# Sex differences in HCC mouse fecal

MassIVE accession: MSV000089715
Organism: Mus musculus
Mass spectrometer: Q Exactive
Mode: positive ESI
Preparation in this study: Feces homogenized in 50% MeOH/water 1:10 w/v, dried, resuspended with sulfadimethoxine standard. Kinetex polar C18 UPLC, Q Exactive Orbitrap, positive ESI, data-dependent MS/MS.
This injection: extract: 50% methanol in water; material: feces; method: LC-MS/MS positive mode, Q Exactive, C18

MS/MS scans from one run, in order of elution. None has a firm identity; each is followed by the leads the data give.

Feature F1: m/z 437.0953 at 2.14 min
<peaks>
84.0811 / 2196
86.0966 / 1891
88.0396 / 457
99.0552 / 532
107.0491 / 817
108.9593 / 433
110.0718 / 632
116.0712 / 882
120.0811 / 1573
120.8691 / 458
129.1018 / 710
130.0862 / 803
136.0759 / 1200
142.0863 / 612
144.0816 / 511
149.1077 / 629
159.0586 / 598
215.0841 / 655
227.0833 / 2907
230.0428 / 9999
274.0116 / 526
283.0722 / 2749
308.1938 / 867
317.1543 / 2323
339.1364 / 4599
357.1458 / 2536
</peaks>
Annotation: Low-mass fragments fit 149.1077 C9H13N2+, 144.0816 C10H10N+, 142.0863 C7H12NO2+, 136.0759 C8H10NO+, 120.0811 C8H10N+, 116.0712 C5H10NO2+, 99.0552 C4H7N2O+, 86.0966 C5H12N+, 84.0811 C5H10N+. Commonly read as 120.0811 (phenylalanine immonium), 86.0966 (leucine or isoleucine immonium), 84.0811 (lysine or pipecolate immonium), though other structures fit.

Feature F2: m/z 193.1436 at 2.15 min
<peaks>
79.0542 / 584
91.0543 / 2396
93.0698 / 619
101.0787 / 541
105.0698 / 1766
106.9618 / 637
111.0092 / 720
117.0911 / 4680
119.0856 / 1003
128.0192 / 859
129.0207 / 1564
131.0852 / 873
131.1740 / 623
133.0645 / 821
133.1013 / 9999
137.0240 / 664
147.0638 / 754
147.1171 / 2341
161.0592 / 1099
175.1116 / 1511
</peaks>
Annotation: Tentative composition C9H21O4+. The call may need more than this one scan. Much of the strong signal is not assigned to this ion.

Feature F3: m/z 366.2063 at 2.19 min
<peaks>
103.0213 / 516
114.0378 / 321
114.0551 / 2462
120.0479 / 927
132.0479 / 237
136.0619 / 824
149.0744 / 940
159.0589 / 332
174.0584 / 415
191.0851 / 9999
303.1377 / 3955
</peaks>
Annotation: Candidate ion formulas, none certain: C15H32N3O5S+ (94% of fragment height). The first would be C15H31N3O5S as [M+H]+. Under C15H32N3O5S+: assigned ions: 303.1377 C13H23N2O4S+, 174.0584 C7H12NO2S+, 149.0744 C5H13N2OS+, 120.0479 C4H10NOS+, 114.0551 C5H8NO2+, 103.0213 C4H7OS+.

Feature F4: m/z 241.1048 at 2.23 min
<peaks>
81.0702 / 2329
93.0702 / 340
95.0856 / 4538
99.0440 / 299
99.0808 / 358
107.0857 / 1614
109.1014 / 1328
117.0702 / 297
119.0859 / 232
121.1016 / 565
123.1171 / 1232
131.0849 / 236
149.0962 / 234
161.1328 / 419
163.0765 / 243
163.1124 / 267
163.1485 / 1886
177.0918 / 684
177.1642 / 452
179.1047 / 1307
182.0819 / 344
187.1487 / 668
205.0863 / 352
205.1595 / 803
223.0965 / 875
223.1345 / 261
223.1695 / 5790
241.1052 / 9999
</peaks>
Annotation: Low-mass fragments fit 117.0702 C9H9+, 109.1014 C8H13+, 99.0808 C6H11O+, 95.0856 C7H11+, 81.0702 C6H9+.

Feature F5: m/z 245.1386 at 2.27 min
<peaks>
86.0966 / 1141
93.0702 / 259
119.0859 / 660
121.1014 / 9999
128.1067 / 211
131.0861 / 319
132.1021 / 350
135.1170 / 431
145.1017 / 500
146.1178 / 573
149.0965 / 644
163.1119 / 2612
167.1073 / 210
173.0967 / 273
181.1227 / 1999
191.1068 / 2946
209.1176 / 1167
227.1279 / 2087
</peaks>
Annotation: Mass differences fit H2O to 227.1279, 2 H2O to 209.1176, 3 H2O to 191.1068, CH2O2 + H2O to 181.1227. Low-mass fragments fit 121.1014 C9H13+, 86.0966 C5H12N+.

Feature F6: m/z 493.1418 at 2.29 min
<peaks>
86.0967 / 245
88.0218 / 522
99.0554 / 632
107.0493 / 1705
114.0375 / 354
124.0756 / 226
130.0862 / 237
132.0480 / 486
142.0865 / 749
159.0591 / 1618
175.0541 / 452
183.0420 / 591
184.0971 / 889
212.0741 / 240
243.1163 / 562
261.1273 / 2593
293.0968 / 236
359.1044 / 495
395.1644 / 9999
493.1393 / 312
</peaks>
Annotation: C19H30N2O9PS+; most likely C19H29N2O9PS as [M+H]+. No structure assigned. Class: Carboxylic acids and derivatives. Estimated probability 0.89.
Possible structures for C19H29N2O9PS [M+H]+ (probability): CC(C)(COP(=O)(O)O)C(O)C(=O)NCCC(=O)NCCSC(=O)Cc1ccc(O)cc1 (in silico): 19% | something else: 81%
Peak formulas, by exact mass: 493.1393 = C19H30N2O9PS+ (precursor) | 395.1644 = C19H27N2O5S+ (H3PO4 lost) | 359.1044 = C11H24N2O7PS+ (C8H6O2 lost) | 184.0971 = C9H14NO3+ | 183.0420 = C5H12O5P+ | 159.0591 = C6H11N2OS+ | 142.0865 = C7H12NO2+ | 132.0480 = C5H10NOS+ | 107.0493 = C7H7O+ | 99.0554 = C4H7N2O+ | 88.0218 = C3H6NS+

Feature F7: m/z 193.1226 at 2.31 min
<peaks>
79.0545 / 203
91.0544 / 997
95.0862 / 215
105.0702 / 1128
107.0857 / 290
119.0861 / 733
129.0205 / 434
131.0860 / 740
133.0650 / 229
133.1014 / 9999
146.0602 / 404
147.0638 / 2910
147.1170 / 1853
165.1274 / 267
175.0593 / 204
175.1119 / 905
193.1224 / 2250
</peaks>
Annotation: Likely Jasmonic acid, CCC=CCC1C(=O)CCC1CC(=O)O or a close isomer (C12H18O3, [M+H-H2O]+). Estimated probability 0.81.
Possible structures for C12H18O3 [M+H-H2O]+ (probability): Jasmonic acid, CCC=CCC1C(=O)CCC1CC(=O)O: 38% | something else: 62%
Peak formulas, by exact mass: 193.1224 = C12H17O2+ (precursor) | 175.1119 = C12H15O+ (H2O lost) | 147.1170 = C11H15+ (CH2O2 lost) | 133.1014 = C10H13+ (C2H4O2 lost) | 131.0860 = C10H11+ (C2H6O2 lost) | 119.0861 = C9H11+ (C3H6O2 lost) | 105.0702 = C8H9+ (C4H8O2 lost) | 91.0544 = C7H7+ (C5H10O2 lost)

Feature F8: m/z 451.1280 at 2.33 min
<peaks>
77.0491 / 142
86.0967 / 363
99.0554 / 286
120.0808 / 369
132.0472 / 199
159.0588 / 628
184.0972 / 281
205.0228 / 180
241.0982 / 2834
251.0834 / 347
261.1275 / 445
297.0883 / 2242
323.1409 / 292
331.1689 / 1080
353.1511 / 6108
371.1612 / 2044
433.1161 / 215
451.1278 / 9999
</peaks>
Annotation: Tentatively butanoyl-4'-phosphopantetheine, CCCC(=O)SCCNC(=O)CCNC(=O)C(O)C(C)(C)COP(=O)(O)O or a related isomer (C15H29N2O8PS, [M+Na]+). Class: Carboxylic acids and derivatives. Estimated probability 0.50.
Possible structures for C15H29N2O8PS [M+Na]+ (probability): butanoyl-4'-phosphopantetheine, CCCC(=O)SCCNC(=O)CCNC(=O)C(O)C(C)(C)COP(=O)(O)O: 41% | CC(C)C(=O)SCCNC(=O)CCNC(=O)C(O)C(C)(C)COP(=O)(O)O (in silico): 4% | something else: 55%
Peak formulas, by exact mass: 451.1278 = C15H29N2NaO8PS+ (precursor) | 371.1612 = C15H28N2NaO5S+ (HPO3 lost) | 353.1511 = C15H26N2NaO4S+ (H3PO4 lost) | 184.0972 = C9H14NO3+ | 159.0588 = C6H11N2OS+ | 120.0808 = C8H10N+ | 99.0554 = C4H7N2O+ | 86.0967 = C5H12N+

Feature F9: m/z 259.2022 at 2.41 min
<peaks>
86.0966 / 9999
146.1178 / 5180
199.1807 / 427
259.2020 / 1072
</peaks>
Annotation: Tentatively Leu-leu-ome, COC(=O)C(CC(C)C)NC(=O)C(N)CC(C)C or a related isomer (C13H26N2O3, [M+H]+). Class: Carboxylic acids and derivatives. Estimated probability 0.52.
Possible structures for C13H26N2O3 [M+H]+ (probability): Leu-leu-ome, COC(=O)C(CC(C)C)NC(=O)C(N)CC(C)C: 52% | something else: 48%
Peak formulas, by exact mass: 259.2020 = C13H27N2O3+ (precursor) | 199.1807 = C11H23N2O+ (C2H4O2 lost) | 146.1178 = C7H16NO2+ (C6H11NO lost) | 86.0966 = C5H12N+ (C8H15NO3 lost)

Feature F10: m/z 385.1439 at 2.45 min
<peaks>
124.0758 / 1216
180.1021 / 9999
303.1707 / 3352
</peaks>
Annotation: Candidate ion formulas, none certain: C17H25N2O6S+ (100% of fragment height). The first would be C17H24N2O6S as [M+H]+. Under C17H25N2O6S+: fragment formulas: 303.1707 C17H23N2O3+, 180.1021 C10H14NO2+, 124.0758 C7H10NO+.

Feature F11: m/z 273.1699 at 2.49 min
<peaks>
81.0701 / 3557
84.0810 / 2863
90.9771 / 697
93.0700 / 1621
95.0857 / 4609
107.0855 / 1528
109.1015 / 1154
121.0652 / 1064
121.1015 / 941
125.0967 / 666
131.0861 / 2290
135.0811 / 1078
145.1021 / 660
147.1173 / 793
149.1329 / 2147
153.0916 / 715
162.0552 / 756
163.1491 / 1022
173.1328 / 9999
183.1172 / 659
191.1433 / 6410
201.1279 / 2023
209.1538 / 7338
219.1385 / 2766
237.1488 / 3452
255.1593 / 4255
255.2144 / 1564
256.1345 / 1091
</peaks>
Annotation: Mass differences fit H2O to 255.1593, 2 H2O to 237.1488, 3 H2O to 219.1385, CH2O2 + H2O to 209.1538. Low-mass fragments fit 163.1491 C12H19+, 149.1329 C11H17+, 145.1021 C11H13+, 125.0967 C8H13O+, 121.1015 C9H13+, 109.1015 C8H13+, 107.0855 C8H11+, 95.0857 C7H11+, 93.0700 C7H9+, 84.0810 C5H10N+, 81.0701 C6H9+. Commonly read as 84.0810 (lysine or pipecolate immonium), though other structures fit.

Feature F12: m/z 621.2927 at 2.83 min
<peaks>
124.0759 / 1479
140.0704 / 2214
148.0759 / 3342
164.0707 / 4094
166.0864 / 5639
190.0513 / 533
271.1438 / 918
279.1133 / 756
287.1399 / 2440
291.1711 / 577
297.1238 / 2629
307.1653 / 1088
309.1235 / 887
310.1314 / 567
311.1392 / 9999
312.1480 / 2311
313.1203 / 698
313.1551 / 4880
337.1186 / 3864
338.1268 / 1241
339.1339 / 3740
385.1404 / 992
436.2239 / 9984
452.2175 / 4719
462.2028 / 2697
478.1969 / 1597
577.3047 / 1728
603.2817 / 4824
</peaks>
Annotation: Tentative composition C33H41N4O8+. Estimated probability 0.71.
Peak formulas, by exact mass: 603.2817 = C33H39N4O7+ (H2O lost) | 577.3047 = C32H41N4O6+ (CO2 lost) | 478.1969 = C26H28N3O6+ (C7H13NO2 lost) | 462.2028 = C26H28N3O5+ (C7H13NO3 lost) | 452.2175 = C25H30N3O5+ (C8H11NO3 lost) | 436.2239 = C25H30N3O4+ (C8H11NO4 lost) | 385.1404 = C20H21N2O6+ | 339.1339 = C19H19N2O4+ | 338.1268 = C19H18N2O4+• | 337.1186 = C19H17N2O4+ | 313.1551 = C18H21N2O3+ | 313.1203 = C17H17N2O4+ | 312.1480 = C18H20N2O3+• | 311.1392 = C18H19N2O3+ | 309.1235 = C18H17N2O3+ | 307.1653 = C16H23N2O4+ | 297.1238 = C17H17N2O3+ | 291.1711 = C16H23N2O3+ | 287.1399 = C16H19N2O3+ | 279.1133 = C17H15N2O2+ | 271.1438 = C16H19N2O2+ | 166.0864 = C9H12NO2+ | 164.0707 = C9H10NO2+ | 148.0759 = C9H10NO+ | 140.0704 = C7H10NO2+ | 124.0759 = C7H10NO+

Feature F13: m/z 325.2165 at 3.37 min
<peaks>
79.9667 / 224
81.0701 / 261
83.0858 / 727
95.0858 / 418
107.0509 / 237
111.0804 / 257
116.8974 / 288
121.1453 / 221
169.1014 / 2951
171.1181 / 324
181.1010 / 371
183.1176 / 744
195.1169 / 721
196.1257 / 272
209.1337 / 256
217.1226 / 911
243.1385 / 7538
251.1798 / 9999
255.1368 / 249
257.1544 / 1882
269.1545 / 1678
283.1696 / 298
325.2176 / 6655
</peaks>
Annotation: C22H29O2+; most likely C22H32O4 as [M+H-2H2O]+. No structure assigned. Estimated probability 0.75.
Possible structures for C22H32O4 [M+H-2H2O]+ (probability): CCOC(=O)C1(C)CCCC2(C)c3ccc(C(C)(C)O)cc3C(O)CC12 (in silico): 13% | something else: 87%
Peak formulas, by exact mass: 325.2176 = C22H29O2+ (precursor) | 269.1545 = C18H21O2+ (C4H8 lost) | 257.1544 = C17H21O2+ (C5H8 lost) | 251.1798 = C19H23+ (C3H6O2 lost) | 243.1385 = C16H19O2+ (C6H10 lost) | 217.1226 = C14H17O2+ (C8H12 lost) | 195.1169 = C15H15+ (C7H14O2 lost) | 183.1176 = C14H15+ (C8H14O2 lost) | 169.1014 = C13H13+ (C9H16O2 lost) | 95.0858 = C7H11+ | 83.0858 = C6H11+

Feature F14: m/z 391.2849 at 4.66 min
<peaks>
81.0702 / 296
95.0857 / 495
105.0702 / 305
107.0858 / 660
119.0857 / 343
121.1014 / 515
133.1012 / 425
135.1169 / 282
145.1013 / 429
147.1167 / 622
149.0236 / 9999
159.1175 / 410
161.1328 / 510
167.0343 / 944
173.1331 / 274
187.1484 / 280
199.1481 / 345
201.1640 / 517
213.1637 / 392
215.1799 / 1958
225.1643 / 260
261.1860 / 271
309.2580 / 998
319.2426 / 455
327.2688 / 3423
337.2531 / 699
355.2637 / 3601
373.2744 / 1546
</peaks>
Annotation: Likely 12-Ketolithocholic acid, CC(CCC(=O)O)C1CCC2C3CCC4CC(O)CCC4(C)C3CC(=O)C12C or a close isomer (C24H38O4, [M+H]+). Class: Steroids and steroid derivatives. Estimated probability 0.83.
Possible structures for C24H38O4 [M+H]+ (probability): 12-Ketolithocholic acid, CC(CCC(=O)O)C1CCC2C3CCC4CC(O)CCC4(C)C3CC(=O)C12C: 40% | 7alpha-hydroxy-3-oxo-5beta-cholan-24-oate, CC(CCC(=O)O)C1CCC2C3C(O)CC4CC(=O)CCC4(C)C3CCC12C: 11% | 3beta-Hydroxy-11-oxo-5beta-cholan-24-oic Acid, CC(CCC(=O)O)C1CCC2C3CCC4CC(O)CCC4(C)C3C(=O)CC12C: 8% | CC(CCC(=O)O)C1CCC2C3CCC4CCCCC4(C)C3C(=O)C(O)C12C: 7% | 7beta-Hydroxy-12-oxo-5beta-cholan-24-oic Acid, CC(CCC(=O)O)C1CCC2C3C(O)CC4CCCCC4(C)C3CC(=O)C12C: 6% | something else: 28%
Peak formulas, by exact mass: 373.2744 = C24H37O3+ (H2O lost) | 355.2637 = C24H35O2+ (2 H2O lost) | 337.2531 = C24H33O+ (3 H2O lost) | 327.2688 = C23H35O+ (CH2O2 + H2O lost) | 319.2426 = C24H31+ (H8O4 lost) | 309.2580 = C23H33+ (CH6O4 lost) | 215.1799 = C16H23+ (C8H16O4 lost) | 201.1640 = C15H21+ (C9H18O4 lost) | 167.0343 = C8H7O4+ | 161.1328 = C12H17+ | 159.1175 = C12H15+ | 149.0236 = C8H5O3+ | 147.1167 = C11H15+ | 145.1013 = C11H13+ | 133.1012 = C10H13+ | 121.1014 = C9H13+ | 107.0858 = C8H11+ | 95.0857 = C7H11+

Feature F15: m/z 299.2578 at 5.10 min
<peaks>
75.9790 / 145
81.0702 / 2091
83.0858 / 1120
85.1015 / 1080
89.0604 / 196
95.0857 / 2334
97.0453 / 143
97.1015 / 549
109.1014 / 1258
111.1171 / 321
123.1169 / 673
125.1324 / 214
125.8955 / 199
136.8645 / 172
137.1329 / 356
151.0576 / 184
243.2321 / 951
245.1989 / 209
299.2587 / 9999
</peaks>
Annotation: A weak lead: MG 15:0, C18H36O4, [M+H-H2O]+. Estimated probability 0.62.
Peak formulas, by exact mass: 299.2587 = C18H35O3+ (precursor) | 243.2321 = C15H31O2+ (C3H4O lost) | 137.1329 = C10H17+ (C8H18O3 lost) | 125.1324 = C9H17+ (C9H18O3 lost) | 123.1169 = C9H15+ (C9H20O3 lost) | 111.1171 = C8H15+ (C10H20O3 lost) | 109.1014 = C8H13+ (C10H22O3 lost) | 97.1015 = C7H13+ | 95.0857 = C7H11+ | 85.1015 = C6H13+ | 83.0858 = C6H11+ | 81.0702 = C6H9+

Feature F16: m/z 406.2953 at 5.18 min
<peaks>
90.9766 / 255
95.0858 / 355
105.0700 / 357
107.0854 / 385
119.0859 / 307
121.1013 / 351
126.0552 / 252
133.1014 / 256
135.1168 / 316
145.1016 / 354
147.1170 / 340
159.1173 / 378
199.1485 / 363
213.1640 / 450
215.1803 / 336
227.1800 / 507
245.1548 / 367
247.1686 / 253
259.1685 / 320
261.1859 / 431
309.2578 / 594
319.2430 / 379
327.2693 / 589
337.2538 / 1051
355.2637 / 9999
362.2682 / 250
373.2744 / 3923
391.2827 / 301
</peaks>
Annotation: Tentative composition C24H40NO4+.

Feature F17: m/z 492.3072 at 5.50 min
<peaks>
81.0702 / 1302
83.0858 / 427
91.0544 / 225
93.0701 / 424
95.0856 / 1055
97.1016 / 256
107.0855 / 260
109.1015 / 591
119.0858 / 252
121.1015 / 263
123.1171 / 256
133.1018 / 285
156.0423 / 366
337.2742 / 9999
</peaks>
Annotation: Low-mass fragments fit 109.1015 C8H13+, 95.0856 C7H11+, 81.0702 C6H9+. Candidate ion formulas, none certain: C26H42N3O6+ (100% of fragment height).

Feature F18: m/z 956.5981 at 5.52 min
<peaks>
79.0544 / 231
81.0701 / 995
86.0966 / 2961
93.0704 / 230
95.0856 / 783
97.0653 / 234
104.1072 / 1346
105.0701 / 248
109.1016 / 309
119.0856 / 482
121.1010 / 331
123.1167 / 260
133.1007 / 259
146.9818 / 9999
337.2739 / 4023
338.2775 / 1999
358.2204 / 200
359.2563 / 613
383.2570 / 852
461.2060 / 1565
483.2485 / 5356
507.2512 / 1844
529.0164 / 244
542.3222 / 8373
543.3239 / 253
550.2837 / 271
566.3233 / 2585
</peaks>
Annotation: Low-mass fragments fit 104.1072 C5H14NO+, 95.0856 C7H11+, 86.0966 C5H12N+, 81.0701 C6H9+. Commonly read as 86.0966 (leucine or isoleucine immonium), though other structures fit.

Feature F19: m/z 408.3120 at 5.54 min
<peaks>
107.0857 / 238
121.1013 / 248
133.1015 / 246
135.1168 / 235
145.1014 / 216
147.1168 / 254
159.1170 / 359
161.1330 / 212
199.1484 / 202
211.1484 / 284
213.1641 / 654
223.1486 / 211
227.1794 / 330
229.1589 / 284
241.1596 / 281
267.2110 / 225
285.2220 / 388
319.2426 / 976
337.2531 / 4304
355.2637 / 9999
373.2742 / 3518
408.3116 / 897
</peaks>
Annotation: Likely 7alpha-hydroxy-3-oxo-5beta-cholan-24-oate, CC(CCC(=O)O)C1CCC2C3C(O)CC4CC(=O)CCC4(C)C3CCC12C or a close isomer (C24H38O4, [M+NH4]+). Class: Steroids and steroid derivatives. Estimated probability 0.82.
Possible structures for C24H38O4 [M+NH4]+ (probability): 12alpha-hydroxy-3-oxo-5beta-cholan-24-oate, CC(CCC(=O)O)C1CCC2C3CCC4CC(=O)CCC4(C)C3CC(O)C12C: 28% | 7alpha-hydroxy-3-oxo-5beta-cholan-24-oate, CC(CCC(=O)O)C1CCC2C3C(O)CC4CC(=O)CCC4(C)C3CCC12C: 21% | CC(CCC(=O)O)C1CCC2C3CC(=O)C4CC(O)CCC4(C)C3CCC12C: 3% | something else: 48%
Peak formulas, by exact mass: 408.3116 = C24H42NO4+ (precursor) | 373.2742 = C24H37O3+ (H2O + NH3 lost) | 355.2637 = C24H35O2+ (2 H2O + NH3 lost) | 337.2531 = C24H33O+ (H9NO3 lost) | 319.2426 = C24H31+ (H11NO4 lost) | 213.1641 = C16H21+ (C8H21NO4 lost)
